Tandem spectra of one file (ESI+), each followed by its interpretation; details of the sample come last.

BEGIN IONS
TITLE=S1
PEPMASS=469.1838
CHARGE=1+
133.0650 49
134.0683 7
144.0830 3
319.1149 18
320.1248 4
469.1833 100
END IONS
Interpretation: Best ion formula, uncertain: C24H30NaO8+. tR 4.2 min.
Peaks: 133.0650 C9H9O+ | 319.1149 C15H20NaO6+ | 469.1833 C24H30NaO8+ precursor

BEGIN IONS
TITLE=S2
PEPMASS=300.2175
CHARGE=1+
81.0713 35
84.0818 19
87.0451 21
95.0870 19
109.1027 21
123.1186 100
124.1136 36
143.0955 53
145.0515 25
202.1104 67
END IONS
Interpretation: Best ion formula, uncertain: C16H30NO4+. A better scan would help confirm this. Much of the strong signal is not assigned to this ion. tR 4.2 min.

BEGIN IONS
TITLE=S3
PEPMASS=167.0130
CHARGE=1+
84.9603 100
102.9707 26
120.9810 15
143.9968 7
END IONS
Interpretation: Reads as inorganic or metal-containing ion. tR 4.3 min.

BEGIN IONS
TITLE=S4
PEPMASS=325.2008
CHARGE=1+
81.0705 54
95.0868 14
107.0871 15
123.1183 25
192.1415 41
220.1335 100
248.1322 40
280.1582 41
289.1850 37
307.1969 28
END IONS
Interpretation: Best ion formula, uncertain: C18H29O5+. Much of the strong signal is not assigned to this ion. tR 4.3 min.

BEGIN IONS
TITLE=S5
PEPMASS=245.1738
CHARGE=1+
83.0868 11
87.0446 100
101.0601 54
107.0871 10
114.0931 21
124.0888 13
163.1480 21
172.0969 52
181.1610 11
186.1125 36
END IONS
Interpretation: Fragments with one fitting formula: 101.0601 C5H9O2+, 87.0446 C4H7O2+. tR 4.3 min.

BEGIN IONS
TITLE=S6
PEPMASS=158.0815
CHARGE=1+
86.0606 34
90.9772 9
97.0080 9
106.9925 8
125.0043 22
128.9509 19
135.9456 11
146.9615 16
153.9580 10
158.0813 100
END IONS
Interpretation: Best ion formula, uncertain: C7H12NO3+. This ion alone may not settle the call. tR 4.3 min.

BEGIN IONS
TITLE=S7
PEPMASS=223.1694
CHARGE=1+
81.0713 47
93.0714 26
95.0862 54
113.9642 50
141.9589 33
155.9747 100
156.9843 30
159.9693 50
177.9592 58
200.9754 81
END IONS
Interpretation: Best ion formula, uncertain: C14H23O2+. Much of the strong signal is not assigned to this ion. tR 4.3 min.

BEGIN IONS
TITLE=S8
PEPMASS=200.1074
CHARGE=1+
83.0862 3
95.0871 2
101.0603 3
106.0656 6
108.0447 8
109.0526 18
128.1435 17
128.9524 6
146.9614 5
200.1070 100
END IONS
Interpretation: Likely formula C13H13NO ([M+H]+, ion C13H14NO+). tR 4.4 min.

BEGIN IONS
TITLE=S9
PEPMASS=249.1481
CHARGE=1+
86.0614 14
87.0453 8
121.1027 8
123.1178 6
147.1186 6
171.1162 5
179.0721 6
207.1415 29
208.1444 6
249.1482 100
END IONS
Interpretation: Best ion formula, uncertain: C15H21O3+. Possibly formed in the source. tR 4.4 min.

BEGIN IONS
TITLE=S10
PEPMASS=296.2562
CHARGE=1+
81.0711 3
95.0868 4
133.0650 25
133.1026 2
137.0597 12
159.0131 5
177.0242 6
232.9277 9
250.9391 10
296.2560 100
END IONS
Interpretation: Best ion formula, uncertain: C16H35NNaO2+. This ion alone may not settle the call. tR 4.4 min.

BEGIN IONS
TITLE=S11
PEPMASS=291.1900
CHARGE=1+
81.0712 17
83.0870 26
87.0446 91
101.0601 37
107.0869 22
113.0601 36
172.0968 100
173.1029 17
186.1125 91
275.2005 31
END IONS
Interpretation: Fragments with one fitting formula: 113.0601 C6H9O2+, 101.0601 C5H9O2+, 87.0446 C4H7O2+. tR 4.4 min.

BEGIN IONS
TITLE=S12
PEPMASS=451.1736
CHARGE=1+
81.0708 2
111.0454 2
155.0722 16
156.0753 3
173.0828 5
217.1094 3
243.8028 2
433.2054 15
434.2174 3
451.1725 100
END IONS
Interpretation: Best ion formula, uncertain: C24H28NaO7+. This ion alone may not settle the call. tR 4.4 min.

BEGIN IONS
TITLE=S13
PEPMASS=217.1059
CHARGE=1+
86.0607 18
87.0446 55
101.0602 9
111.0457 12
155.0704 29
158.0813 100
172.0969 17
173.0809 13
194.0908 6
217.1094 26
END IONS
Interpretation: Tentatively Azimexon, CC(C)(N1CC1C#N)N1CC1C(N)=O (C9H14N4O, [M+Na]+). The call may need more than this one scan. tR 4.4 min.
Chance of each structure for C9H14N4O [M+Na]+: 0.54 Azimexon, CC(C)(N1CC1C#N)N1CC1C(N)=O | 0.46 other
Peaks: 86.0607 C4H8NO+ | 158.0813 C8H11N2Na+• | 173.0809 C7H10N4Na+ loss of C2H4O

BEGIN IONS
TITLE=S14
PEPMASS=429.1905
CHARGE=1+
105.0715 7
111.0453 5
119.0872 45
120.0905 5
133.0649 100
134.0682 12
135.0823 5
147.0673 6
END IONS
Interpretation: Best ion formula, uncertain: C24H29O7+. A better scan would help confirm this. tR 4.5 min.
Peaks: 111.0453 C6H7O2+ | 133.0649 C9H9O+

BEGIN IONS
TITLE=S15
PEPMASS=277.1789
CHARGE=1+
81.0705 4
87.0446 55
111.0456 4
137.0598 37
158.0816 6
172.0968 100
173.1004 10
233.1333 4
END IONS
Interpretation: Likely formula C17H24O3 ([M+H]+, ion C17H25O3+). Much of the strong signal is not assigned to this ion. tR 4.5 min.

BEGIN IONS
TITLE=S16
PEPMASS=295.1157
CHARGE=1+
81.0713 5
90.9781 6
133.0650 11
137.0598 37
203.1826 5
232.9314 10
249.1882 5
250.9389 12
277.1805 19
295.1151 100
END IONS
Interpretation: Best ion formula, uncertain: C13H20NaO6+. This ion alone may not settle the call. tR 4.5 min.

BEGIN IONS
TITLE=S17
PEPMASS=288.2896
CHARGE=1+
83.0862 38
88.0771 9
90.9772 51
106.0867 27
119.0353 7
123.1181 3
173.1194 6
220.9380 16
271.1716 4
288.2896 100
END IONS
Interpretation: The ion is C17H38NO2+. tR 4.5 min.

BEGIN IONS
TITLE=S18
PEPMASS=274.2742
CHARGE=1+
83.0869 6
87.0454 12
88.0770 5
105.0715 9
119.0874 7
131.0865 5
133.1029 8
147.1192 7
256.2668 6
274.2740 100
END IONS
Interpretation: Best ion formula, uncertain: C16H36NO2+. tR 4.5 min.

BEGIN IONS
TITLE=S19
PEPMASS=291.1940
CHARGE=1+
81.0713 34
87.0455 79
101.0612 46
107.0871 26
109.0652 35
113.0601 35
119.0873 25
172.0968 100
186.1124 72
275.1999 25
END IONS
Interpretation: Best ion formula, uncertain: C18H27O3+. Much of the strong signal is not assigned to this ion. tR 4.5 min.

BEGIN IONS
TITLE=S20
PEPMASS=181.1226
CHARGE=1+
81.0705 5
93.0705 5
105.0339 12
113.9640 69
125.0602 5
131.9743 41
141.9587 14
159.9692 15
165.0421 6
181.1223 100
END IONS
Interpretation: The ion is C11H17O2+. A better scan would help confirm this. Much of the strong signal is not assigned to this ion. tR 4.5 min.

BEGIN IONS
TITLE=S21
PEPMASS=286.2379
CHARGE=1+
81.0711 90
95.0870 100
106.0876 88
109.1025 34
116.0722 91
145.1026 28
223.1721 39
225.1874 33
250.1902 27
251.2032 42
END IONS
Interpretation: Likely formula C16H31NO3 ([M+H]+, ion C16H32NO3+). tR 4.5 min.

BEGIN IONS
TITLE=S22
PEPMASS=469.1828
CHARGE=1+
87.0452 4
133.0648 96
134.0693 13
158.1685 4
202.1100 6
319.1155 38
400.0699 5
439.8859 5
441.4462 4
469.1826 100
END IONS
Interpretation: Best ion formula, uncertain: C24H30NaO8+. A better scan would help confirm this. tR 4.6 min.
Peaks: 87.0452 C4H7O2+ | 133.0648 C9H9O+ | 319.1155 C15H20NaO6+ | 469.1826 C24H30NaO8+ precursor

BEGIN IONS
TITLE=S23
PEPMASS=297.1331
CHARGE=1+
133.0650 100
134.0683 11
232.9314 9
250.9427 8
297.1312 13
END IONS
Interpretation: Likely formula C15H20O6 ([M+H]+, ion C15H21O6+). A better scan would help confirm this. tR 4.6 min.
Peaks: 133.0650 C9H9O+ | 297.1312 C15H21O6+ precursor

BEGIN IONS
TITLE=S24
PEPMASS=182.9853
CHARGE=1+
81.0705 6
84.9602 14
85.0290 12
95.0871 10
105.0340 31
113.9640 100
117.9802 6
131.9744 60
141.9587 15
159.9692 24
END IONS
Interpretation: Reads as inorganic or metal-containing ion. tR 4.6 min.

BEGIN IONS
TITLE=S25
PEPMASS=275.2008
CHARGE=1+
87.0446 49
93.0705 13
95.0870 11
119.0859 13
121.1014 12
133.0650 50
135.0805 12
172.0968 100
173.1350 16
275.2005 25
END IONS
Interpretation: Likely formula C18H26O2 ([M+H]+, ion C18H27O2+). tR 4.6 min.
Peaks: 87.0446 C4H7O2+ | 93.0705 C7H9+ | 119.0859 C9H11+ | 121.1014 C9H13+ | 133.0650 C9H9O+ | 135.0805 C9H11O+ | 275.2005 C18H27O2+ precursor

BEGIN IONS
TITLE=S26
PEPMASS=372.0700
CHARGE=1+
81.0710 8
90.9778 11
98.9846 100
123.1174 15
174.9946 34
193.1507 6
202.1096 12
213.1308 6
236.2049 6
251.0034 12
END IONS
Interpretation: Fragments with one fitting formula: 123.1174 C9H15+. Ranked ion formulas (unconfirmed): C11H19NO11P+, score 0.33. tR 4.7 min.

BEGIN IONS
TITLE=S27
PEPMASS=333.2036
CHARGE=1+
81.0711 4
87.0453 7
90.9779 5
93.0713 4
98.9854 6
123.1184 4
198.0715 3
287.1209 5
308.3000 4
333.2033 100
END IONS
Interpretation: Best ion formula, uncertain: C18H30NaO4+. A better scan would help confirm this. tR 4.7 min.

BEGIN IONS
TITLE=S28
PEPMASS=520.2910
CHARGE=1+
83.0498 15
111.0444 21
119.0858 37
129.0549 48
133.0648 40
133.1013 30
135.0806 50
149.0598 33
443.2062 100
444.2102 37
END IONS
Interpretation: Likely formula C28H38O8 ([M+NH4]+, ion C28H42NO8+). tR 4.7 min.
Peaks: 83.0498 C5H7O+ | 111.0444 C6H7O2+ | 119.0858 C9H11+ | 129.0549 C6H9O3+ | 133.0648 C9H9O+ | 133.1013 C10H13+ | 135.0806 C9H11O+ | 149.0598 C9H9O2+ | 443.2062 C25H31O7+ loss of C3H11NO

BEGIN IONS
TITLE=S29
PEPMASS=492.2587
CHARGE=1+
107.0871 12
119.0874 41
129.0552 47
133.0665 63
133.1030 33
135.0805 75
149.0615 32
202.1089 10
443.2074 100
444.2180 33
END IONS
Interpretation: Best ion formula, uncertain: C26H38NO8+. This ion alone may not settle the call. tR 4.7 min.
Peaks: 129.0552 C6H9O3+ | 135.0805 C9H11O+ | 202.1089 C9H16NO4+ | 443.2074 C25H31O7+ loss of CH7NO

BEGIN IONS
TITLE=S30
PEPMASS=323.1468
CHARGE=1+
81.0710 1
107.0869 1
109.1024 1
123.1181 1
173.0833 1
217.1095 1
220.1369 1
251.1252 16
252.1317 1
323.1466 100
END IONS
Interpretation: Likely formula C15H24O6 ([M+Na]+, ion C15H24NaO6+). A better scan would help confirm this. tR 4.7 min.
Peaks: 81.0710 C6H9+ | 109.1024 C8H13+ | 123.1181 C9H15+ | 251.1252 C12H20NaO4+ loss of C3H4O2 | 323.1466 C15H24NaO6+ precursor

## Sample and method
Organism: Zea mays
Instrument: Q-Exactive
Method: Q-Exactive LC-MS/MS
Health: healthy
Data set: 3D-Maize I
